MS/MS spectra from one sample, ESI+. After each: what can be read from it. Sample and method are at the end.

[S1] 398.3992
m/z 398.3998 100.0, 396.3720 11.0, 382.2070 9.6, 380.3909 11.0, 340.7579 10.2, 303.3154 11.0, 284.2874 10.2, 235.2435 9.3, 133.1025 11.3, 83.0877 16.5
Ion formula probably C25H52NO2+. Eluted at 554 s.

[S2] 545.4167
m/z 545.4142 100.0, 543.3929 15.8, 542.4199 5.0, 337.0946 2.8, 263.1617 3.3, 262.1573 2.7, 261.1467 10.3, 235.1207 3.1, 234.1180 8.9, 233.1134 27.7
Ion formula probably C34H57O5+. A better scan would help confirm this. Eluted at 555 s.

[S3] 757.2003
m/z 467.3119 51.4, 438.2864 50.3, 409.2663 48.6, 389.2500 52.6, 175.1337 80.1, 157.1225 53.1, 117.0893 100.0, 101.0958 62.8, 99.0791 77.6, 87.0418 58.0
Low-mass fragments fit 157.1225 C9H17O2+, 101.0958 C6H13O+. Eluted at 555 s.

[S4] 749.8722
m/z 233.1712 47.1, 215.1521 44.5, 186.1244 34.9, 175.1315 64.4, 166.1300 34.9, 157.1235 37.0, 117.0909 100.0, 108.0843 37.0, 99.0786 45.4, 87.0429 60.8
Low-mass fragments fit 117.0909 C6H13O2+, 87.0429 C4H7O2+. Eluted at 555 s.

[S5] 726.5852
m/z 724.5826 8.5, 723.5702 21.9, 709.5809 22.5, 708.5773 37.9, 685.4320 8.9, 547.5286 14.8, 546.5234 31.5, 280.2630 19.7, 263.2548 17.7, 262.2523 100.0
Tentatively the lipid HexCer 36:2;O2 (C42H79NO8, [M+H]+). Eluted at 556 s.
Fragment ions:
  709.5809: C42H79NO7+•
  708.5773: C42H78NO7+ (H2O lost)
  546.5234: C36H68NO2+
  280.2630: C18H34NO+
  262.2523: C18H32N+

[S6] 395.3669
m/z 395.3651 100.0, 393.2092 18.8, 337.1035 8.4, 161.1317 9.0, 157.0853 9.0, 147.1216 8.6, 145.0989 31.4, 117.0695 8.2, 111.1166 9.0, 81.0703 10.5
Ion formula C29H47+; adduct and structure open. A better scan would help confirm this. Eluted at 556 s.

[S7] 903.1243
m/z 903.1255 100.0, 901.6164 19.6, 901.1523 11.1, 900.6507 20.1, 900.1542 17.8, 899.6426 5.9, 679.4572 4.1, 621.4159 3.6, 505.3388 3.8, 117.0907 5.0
Low-mass fragments fit 117.0907 C6H13O2+. Eluted at 556 s.

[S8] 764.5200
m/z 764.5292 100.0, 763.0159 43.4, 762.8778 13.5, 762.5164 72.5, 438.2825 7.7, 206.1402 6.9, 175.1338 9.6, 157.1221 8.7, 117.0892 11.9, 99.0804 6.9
Low-mass fragments fit 157.1221 C9H17O2+, 99.0804 C6H11O+. Eluted at 557 s.

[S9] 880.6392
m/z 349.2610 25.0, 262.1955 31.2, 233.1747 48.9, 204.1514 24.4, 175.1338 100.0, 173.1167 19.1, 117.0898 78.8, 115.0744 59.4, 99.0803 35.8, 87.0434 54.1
Low-mass fragments fit 173.1167 C9H17O3+, 99.0803 C6H11O+, 87.0434 C4H7O2+. Eluted at 558 s.

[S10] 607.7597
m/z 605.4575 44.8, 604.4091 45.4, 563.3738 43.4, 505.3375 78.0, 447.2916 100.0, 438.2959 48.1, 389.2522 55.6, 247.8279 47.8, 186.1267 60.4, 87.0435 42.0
Low-mass fragments fit 87.0435 C4H7O2+. Eluted at 561 s.

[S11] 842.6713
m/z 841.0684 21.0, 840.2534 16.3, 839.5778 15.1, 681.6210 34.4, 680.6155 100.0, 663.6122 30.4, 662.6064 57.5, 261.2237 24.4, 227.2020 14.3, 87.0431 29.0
Likely formula C48H91NO10 ([M+H]+, ion C48H92NO10+). Eluted at 565 s.
Fragment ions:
  680.6155: C42H82NO5+
  662.6064: C42H80NO4+
  87.0431: C4H7O2+

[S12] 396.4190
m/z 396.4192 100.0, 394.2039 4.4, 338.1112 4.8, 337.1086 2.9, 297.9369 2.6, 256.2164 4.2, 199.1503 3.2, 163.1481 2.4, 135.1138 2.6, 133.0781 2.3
Ion formula probably C26H54NO+. A better scan would help confirm this. Eluted at 566 s.

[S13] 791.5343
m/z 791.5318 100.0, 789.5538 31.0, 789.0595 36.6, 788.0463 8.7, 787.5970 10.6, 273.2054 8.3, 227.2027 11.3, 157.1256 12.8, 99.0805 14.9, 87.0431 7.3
Low-mass fragments fit 99.0805 C6H11O+, 87.0431 C4H7O2+. Eluted at 566 s.

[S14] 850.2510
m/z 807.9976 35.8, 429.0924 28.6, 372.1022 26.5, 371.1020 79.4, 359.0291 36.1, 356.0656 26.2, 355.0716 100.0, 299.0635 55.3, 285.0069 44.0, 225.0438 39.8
Reads as siloxane background ion. A better scan would help confirm this. Eluted at 568 s.

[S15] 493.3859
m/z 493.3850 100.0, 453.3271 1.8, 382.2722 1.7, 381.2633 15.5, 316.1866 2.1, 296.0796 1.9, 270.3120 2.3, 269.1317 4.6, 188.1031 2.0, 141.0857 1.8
Ion formula probably C28H54NaO5+. A better scan would help confirm this. Eluted at 570 s.

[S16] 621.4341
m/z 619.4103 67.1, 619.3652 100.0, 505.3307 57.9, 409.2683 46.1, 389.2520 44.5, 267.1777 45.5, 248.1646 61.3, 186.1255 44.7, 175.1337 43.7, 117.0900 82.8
Unknown. Eluted at 572 s.

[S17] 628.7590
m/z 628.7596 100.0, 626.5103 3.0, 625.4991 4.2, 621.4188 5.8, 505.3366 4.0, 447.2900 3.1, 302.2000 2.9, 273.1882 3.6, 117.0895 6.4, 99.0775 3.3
Reads as inorganic or metal-containing ion. A better scan would help confirm this. Eluted at 572 s.

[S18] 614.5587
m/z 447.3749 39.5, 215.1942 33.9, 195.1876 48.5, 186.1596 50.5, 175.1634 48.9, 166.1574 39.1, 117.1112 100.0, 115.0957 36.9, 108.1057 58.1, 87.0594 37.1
No annotation. Eluted at 574 s.

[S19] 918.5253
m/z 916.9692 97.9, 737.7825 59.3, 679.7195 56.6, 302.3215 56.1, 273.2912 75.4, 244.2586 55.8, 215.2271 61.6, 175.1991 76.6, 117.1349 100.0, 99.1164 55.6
Low-mass fragments fit 99.1164 C7H15+. Eluted at 575 s.

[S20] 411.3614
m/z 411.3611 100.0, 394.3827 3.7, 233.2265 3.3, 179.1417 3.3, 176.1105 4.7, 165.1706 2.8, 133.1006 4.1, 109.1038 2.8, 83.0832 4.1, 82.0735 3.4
Ion formula C29H47O+; adduct and structure open. A better scan would help confirm this. Eluted at 580 s.

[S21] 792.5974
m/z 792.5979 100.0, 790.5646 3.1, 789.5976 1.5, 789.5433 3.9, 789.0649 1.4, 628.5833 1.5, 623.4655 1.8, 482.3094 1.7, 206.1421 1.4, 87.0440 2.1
Low-mass fragments fit 87.0440 C4H7O2+. Eluted at 580 s.

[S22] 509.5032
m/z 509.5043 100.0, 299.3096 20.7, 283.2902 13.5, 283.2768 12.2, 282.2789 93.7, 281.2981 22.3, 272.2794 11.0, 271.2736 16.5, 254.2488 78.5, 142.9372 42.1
Ion formula C32H65N2O2+; adduct and structure open. A better scan would help confirm this. Eluted at 581 s.

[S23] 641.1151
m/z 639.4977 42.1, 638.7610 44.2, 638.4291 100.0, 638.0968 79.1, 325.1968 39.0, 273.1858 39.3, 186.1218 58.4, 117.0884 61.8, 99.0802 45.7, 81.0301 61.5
Ion formula probably C30H25O16+. A better scan would help confirm this. Some main peaks are unassigned, so the spectrum may be mixed. Eluted at 583 s.

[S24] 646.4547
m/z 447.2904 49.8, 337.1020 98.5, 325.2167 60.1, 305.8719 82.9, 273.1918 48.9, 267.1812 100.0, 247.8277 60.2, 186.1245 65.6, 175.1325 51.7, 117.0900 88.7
Unknown. Eluted at 584 s.

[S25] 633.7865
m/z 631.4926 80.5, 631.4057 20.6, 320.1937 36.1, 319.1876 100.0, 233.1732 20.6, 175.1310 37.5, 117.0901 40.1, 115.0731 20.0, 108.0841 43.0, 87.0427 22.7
Not annotated. Eluted at 588 s.

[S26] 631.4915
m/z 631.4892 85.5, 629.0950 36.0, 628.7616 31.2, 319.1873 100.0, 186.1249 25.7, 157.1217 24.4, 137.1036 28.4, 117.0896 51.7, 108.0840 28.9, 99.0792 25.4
Low-mass fragments fit 157.1217 C9H17O2+. Eluted at 590 s.

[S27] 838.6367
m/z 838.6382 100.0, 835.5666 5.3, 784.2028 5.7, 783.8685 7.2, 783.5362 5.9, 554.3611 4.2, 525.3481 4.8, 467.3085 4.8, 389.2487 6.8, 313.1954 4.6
Ion formula C46H89NNaO10+; adduct and structure open. Another ion of the same compound would help confirm this. Eluted at 593 s.

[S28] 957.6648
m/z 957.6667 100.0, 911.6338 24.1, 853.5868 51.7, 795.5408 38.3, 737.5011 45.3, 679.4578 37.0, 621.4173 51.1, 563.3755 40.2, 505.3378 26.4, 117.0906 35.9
Low-mass fragments fit 117.0906 C6H13O2+. Eluted at 593 s.

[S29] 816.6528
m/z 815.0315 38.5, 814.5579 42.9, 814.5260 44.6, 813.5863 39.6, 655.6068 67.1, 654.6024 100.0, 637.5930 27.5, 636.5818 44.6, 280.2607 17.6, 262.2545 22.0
Likely the lipid HexCer 40:1;O4 (C46H89NO10, [M+H]+). Eluted at 594 s.

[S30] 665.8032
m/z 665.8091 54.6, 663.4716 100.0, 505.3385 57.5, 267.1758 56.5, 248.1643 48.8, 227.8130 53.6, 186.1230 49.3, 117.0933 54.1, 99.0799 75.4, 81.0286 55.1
Reads as inorganic or metal-containing ion. A better scan would help confirm this. Eluted at 595 s.

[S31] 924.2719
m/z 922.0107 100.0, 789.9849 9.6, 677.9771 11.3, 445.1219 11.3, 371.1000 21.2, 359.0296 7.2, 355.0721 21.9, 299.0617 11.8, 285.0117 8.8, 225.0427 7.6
Reads as siloxane background ion. A better scan would help confirm this. Eluted at 595 s.

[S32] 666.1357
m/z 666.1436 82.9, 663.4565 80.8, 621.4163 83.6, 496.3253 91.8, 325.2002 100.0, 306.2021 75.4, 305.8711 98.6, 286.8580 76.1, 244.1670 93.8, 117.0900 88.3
Reads as inorganic or metal-containing ion. A better scan would help confirm this. Eluted at 596 s.

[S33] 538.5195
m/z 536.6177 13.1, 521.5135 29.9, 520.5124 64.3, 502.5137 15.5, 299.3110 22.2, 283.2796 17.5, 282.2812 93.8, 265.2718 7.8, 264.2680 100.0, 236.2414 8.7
Likely the lipid Cer 34:1;O2 (C34H67NO3, [M+H]+). Eluted at 596 s.

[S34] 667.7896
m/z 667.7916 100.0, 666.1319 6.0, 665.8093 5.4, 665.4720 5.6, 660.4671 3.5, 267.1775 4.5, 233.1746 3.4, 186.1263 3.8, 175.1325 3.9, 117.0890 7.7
Reads as inorganic or metal-containing ion. A better scan would help confirm this. Eluted at 596 s.

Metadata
Organism: Homo sapiens
Mass spectrometer: maXis
Material: feces
Study: Danone fermentation study
